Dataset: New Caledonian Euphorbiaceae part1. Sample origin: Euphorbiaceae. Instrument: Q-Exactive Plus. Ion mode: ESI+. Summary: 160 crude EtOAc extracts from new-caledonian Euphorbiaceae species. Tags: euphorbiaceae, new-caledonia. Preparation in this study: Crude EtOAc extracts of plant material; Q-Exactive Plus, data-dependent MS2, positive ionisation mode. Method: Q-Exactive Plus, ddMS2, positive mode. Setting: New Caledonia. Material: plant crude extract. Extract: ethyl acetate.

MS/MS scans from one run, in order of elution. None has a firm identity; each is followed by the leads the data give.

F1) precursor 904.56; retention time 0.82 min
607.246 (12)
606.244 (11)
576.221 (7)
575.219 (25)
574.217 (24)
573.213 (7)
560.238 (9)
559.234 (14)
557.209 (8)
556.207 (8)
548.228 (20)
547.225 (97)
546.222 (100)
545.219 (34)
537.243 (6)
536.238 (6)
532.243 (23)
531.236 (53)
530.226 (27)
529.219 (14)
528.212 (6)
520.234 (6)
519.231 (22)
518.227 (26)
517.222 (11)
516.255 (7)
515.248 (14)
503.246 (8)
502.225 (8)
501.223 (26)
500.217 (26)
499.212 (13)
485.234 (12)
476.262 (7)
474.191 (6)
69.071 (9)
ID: By mass alone: 69.071 C5H9+. No confident formula. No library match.

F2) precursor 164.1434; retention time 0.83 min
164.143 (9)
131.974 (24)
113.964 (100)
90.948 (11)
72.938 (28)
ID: Reads as inorganic or metal-containing ion. (p = 0.80)

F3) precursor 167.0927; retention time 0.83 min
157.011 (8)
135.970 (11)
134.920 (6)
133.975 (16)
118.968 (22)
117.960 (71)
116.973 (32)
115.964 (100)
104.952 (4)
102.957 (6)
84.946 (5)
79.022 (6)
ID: Reads as inorganic or metal-containing ion. (p = 0.80)

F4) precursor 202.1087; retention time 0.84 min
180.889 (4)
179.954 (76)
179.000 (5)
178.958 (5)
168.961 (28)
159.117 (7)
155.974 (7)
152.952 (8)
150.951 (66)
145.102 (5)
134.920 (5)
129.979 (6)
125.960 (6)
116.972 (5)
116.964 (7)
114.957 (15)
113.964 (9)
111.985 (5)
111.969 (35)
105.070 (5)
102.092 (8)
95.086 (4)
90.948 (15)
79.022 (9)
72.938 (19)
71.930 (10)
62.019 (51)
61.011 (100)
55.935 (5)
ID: By mass alone: 102.092 C5H12NO+. No confident formula. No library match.

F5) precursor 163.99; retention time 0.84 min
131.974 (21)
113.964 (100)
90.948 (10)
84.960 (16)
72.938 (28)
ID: Reads as inorganic or metal-containing ion. (p = 0.80)

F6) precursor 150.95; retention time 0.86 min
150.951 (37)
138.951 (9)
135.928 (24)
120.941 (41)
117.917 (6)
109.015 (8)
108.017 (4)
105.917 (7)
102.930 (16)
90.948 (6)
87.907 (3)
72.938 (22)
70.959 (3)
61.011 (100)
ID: Reads as inorganic or metal-containing ion. (p = 0.80)

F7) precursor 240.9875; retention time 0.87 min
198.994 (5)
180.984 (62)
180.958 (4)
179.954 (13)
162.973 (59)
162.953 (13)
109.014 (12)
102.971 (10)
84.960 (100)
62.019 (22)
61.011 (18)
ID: Reads as inorganic or metal-containing ion. (p = 0.80)

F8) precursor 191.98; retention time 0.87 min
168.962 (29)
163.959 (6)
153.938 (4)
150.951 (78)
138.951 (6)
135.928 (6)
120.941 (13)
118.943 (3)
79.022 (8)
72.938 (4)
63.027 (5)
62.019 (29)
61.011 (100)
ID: Reads as inorganic or metal-containing ion. (p = 0.80)
